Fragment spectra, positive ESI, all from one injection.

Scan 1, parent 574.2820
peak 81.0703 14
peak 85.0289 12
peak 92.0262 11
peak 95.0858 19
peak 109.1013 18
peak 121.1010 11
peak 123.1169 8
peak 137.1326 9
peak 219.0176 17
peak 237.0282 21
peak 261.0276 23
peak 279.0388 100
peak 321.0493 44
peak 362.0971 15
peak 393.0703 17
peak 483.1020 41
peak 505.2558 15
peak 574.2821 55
Fragments with one fitting formula: 137.1326 C10H17+, 123.1169 C9H15+, 121.1010 C9H13+, 109.1013 C8H13+, 95.0858 C7H11+, 85.0289 C4H5O2+, 81.0703 C6H9+.

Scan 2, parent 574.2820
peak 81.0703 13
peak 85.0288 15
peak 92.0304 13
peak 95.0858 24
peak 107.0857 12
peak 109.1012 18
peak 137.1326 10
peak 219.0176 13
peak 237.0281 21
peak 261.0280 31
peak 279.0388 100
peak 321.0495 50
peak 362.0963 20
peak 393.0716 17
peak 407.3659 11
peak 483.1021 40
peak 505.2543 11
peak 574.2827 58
Fragments with one fitting formula: 137.1326 C10H17+, 109.1012 C8H13+, 107.0857 C8H11+, 95.0858 C7H11+, 85.0288 C4H5O2+, 81.0703 C6H9+.

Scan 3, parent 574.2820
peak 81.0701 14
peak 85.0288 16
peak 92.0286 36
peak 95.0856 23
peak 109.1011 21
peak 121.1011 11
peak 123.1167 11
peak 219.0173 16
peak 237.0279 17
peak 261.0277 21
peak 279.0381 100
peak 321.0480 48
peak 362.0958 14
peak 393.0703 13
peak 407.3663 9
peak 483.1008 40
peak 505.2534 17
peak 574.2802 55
Fragments with one fitting formula: 123.1167 C9H15+, 121.1011 C9H13+, 109.1011 C8H13+, 95.0856 C7H11+, 85.0288 C4H5O2+, 81.0701 C6H9+.

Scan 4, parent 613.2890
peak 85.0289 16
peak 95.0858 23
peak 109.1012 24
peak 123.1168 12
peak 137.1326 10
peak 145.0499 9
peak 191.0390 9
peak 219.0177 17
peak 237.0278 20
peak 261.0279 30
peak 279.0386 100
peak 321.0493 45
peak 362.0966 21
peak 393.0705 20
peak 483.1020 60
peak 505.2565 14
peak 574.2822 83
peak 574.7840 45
Fragments with one fitting formula: 145.0499 C6H9O4+, 137.1326 C10H17+, 123.1168 C9H15+, 109.1012 C8H13+, 95.0858 C7H11+, 85.0289 C4H5O2+.

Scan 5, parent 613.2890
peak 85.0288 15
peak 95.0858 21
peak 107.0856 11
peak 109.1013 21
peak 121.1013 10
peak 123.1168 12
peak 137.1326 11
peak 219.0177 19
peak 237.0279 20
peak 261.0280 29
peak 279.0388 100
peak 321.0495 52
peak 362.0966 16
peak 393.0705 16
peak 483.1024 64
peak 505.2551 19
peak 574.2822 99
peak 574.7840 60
Fragments with one fitting formula: 137.1326 C10H17+, 123.1168 C9H15+, 121.1013 C9H13+, 109.1013 C8H13+, 107.0856 C8H11+, 95.0858 C7H11+, 85.0288 C4H5O2+.

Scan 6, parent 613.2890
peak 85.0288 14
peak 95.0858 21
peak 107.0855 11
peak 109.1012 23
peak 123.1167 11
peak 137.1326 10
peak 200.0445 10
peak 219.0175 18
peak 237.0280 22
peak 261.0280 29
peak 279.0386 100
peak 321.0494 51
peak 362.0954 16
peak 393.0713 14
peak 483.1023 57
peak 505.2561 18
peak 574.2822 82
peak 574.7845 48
Fragments with one fitting formula: 137.1326 C10H17+, 123.1167 C9H15+, 109.1012 C8H13+, 107.0855 C8H11+, 95.0858 C7H11+, 85.0288 C4H5O2+.

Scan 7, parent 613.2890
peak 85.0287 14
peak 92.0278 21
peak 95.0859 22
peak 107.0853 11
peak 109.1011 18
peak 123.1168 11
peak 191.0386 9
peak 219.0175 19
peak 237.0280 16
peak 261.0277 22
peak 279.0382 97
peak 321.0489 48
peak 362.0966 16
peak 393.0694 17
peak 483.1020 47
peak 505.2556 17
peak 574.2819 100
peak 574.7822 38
Fragments with one fitting formula: 123.1168 C9H15+, 109.1011 C8H13+, 107.0853 C8H11+, 95.0859 C7H11+, 85.0287 C4H5O2+.

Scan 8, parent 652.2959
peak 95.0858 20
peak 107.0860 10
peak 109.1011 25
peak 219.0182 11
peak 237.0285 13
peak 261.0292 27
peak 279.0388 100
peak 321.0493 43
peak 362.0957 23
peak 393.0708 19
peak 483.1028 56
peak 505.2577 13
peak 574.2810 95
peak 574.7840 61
Fragments with one fitting formula: 109.1011 C8H13+, 107.0860 C8H11+, 95.0858 C7H11+.

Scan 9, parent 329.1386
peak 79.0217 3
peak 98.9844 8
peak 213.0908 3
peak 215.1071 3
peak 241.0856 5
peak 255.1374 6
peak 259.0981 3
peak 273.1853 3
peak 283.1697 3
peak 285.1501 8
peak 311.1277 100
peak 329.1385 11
Likely formula C19H20O5 ([M+H]+, ion C19H21O5+). Confidence 0.85.
Peak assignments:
241.0856 C15H13O3+ (loss of C4H8O2)
255.1374 C17H19O2+ (loss of C2H2O3)
311.1277 C19H19O4+ (loss of H2O)
329.1385 precursor

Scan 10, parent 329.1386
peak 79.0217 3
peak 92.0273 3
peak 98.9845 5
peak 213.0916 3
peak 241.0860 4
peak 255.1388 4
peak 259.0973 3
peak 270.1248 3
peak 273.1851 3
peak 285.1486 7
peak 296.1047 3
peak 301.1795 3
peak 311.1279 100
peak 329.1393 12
Likely formula C19H20O5 ([M+H]+, ion C19H21O5+). Confidence 0.85.
Peak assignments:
241.0860 C15H13O3+ (loss of C4H8O2)
255.1388 C17H19O2+ (loss of C2H2O3)
285.1486 C18H21O3+ (loss of CO2)
311.1279 C19H19O4+ (loss of H2O)
329.1393 precursor

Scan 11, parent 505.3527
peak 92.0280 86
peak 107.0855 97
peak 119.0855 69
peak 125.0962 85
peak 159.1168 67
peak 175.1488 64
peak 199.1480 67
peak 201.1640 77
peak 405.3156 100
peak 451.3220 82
Likely formula C30H48O6 ([M+H]+, ion C30H49O6+). Class: Prenol lipids. Confidence 0.75.
Structure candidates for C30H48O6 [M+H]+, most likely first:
Myrianthic acid, CC1CCC2(C(=O)O)CCC3(C)C(=CCC4C5(C)CC(O)C(O)C(C)(CO)C5CCC43C)C2C1(C)O 0.49
Roxburic acid, CC1CCC2(C(=O)O)CCC3(C)C(=CCC4C5(C)CC(O)C(O)C(C)(C)C5CC(O)C43C)C2C1(C)O 0.08
CC1(C)CCC2(C(=O)O)CCC3(C)C(=CCC4C5(C)C(O)C(O)C(O)C(C)(C)C5CCC43C)C2C1O 0.03
none of these 0.40
Peak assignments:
107.0855 C8H11+
119.0855 C9H11+
125.0962 C8H13O+
159.1168 C12H15+
175.1488 C13H19+
199.1480 C15H19+
201.1640 C15H21+
405.3156 C29H41O+
451.3220 C30H43O3+ (loss of 3 H2O)

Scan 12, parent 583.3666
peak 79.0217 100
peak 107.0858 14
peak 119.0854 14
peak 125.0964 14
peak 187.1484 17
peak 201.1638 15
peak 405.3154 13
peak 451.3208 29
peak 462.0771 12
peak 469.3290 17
Fragments with one fitting formula: 125.0964 C8H13O+, 119.0854 C9H11+, 107.0858 C8H11+.

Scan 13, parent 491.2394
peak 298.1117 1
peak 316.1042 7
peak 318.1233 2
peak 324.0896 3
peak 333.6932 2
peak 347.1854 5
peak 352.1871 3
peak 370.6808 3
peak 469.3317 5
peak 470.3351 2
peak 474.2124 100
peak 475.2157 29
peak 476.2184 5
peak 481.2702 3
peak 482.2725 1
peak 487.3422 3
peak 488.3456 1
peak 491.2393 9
Likely formula C25H31NO8 ([M+NH4]+, ion C25H35N2O8+). Another ion of the same compound would help confirm this. Confidence 0.72.
Peak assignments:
347.1854 C20H27O5+
474.2124 C25H32NO8+ (loss of NH3)
491.2393 precursor

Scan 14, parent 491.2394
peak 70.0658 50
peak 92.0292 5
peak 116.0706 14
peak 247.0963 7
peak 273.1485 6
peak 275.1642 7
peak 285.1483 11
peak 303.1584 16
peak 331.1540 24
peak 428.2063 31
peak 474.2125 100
Best ion formula, uncertain: C25H35N2O8+. Confidence 0.54.
Peak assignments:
70.0658 C4H8N+
116.0706 C5H10NO2+
247.0963 C14H15O4+
273.1485 C17H21O3+
275.1642 C17H23O3+
285.1483 C18H21O3+
303.1584 C18H23O4+
331.1540 C19H23O5+
428.2063 C24H30NO6+ (loss of CH5NO2)
474.2125 C25H32NO8+ (loss of NH3)

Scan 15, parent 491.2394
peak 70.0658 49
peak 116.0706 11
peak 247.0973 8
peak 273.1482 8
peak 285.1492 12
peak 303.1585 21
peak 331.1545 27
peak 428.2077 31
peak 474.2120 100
Best ion formula, uncertain: C25H35N2O8+. Confidence 0.54.
Peak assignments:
70.0658 C4H8N+
116.0706 C5H10NO2+
247.0973 C14H15O4+
273.1482 C17H21O3+
285.1492 C18H21O3+
303.1585 C18H23O4+
331.1545 C19H23O5+
428.2077 C24H30NO6+ (loss of CH5NO2)
474.2120 C25H32NO8+ (loss of NH3)

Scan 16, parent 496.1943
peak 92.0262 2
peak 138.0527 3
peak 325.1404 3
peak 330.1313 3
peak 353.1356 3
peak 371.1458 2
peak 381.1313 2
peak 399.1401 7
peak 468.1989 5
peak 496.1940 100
Likely formula C25H31NO8 ([M+Na]+, ion C25H31NNaO8+). Confidence 0.77.
Peak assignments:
92.0262 C6H4O+•
138.0527 C5H9NNaO2+
325.1404 C18H22NaO4+
330.1313 C16H21NNaO5+
353.1356 C19H22NaO5+
371.1458 C19H24NaO6+
381.1313 C20H22NaO6+
468.1989 C24H31NNaO7+ (loss of CO)
496.1940 precursor

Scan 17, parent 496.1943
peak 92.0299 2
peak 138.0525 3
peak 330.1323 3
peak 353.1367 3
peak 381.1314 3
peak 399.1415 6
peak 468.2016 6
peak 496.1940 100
Likely formula C25H31NO8 ([M+Na]+, ion C25H31NNaO8+). Confidence 0.77.
Peak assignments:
138.0525 C5H9NNaO2+
330.1323 C16H21NNaO5+
353.1367 C19H22NaO5+
381.1314 C20H22NaO6+
399.1415 C20H24NaO7+ (loss of C5H7NO)
496.1940 precursor

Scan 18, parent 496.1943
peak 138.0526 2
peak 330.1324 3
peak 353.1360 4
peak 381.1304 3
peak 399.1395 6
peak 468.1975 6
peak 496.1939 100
Likely formula C25H31NO8 ([M+Na]+, ion C25H31NNaO8+).

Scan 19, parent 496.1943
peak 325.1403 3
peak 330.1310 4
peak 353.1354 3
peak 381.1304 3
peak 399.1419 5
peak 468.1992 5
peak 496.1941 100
Likely formula C25H31NO8 ([M+Na]+, ion C25H31NNaO8+). Confidence 0.78.
Peak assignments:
325.1403 C18H22NaO4+
330.1310 C16H21NNaO5+
353.1354 C19H22NaO5+
381.1304 C20H22NaO6+
399.1419 C20H24NaO7+ (loss of C5H7NO)
468.1992 C24H31NNaO7+ (loss of CO)
496.1941 precursor

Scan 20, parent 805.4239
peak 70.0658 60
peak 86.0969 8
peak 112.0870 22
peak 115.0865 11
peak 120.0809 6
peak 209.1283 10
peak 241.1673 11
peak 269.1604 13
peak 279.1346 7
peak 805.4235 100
Fragments with one fitting formula: 120.0809 C8H10N+, 115.0865 C5H11N2O+, 112.0870 C5H10N3+, 86.0969 C5H12N+.

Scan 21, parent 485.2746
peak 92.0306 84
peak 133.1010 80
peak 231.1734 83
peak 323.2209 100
Composition C25H41O9+; not identified further. This scan alone may not settle the call. Confidence 0.94.
Peak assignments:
133.1010 C10H13+
231.1734 C16H23O+
323.2209 C19H31O4+

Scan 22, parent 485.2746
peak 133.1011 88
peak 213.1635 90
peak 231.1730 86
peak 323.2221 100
A weak lead: MGMG 16:4, C25H40O9, [M+H]+. Confidence 0.60.
Peak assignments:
133.1011 C10H13+
213.1635 C16H21+
323.2221 C19H31O4+

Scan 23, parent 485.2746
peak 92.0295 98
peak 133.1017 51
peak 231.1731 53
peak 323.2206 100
Composition C25H41O9+; not identified further. This scan alone may not settle the call.

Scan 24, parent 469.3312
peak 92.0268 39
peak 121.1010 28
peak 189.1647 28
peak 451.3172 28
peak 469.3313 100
Composition C30H45O4+; not identified further. Possibly formed in the source.

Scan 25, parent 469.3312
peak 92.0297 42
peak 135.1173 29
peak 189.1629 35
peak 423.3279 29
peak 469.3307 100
Composition C30H45O4+; not identified further. Possibly formed in the source.
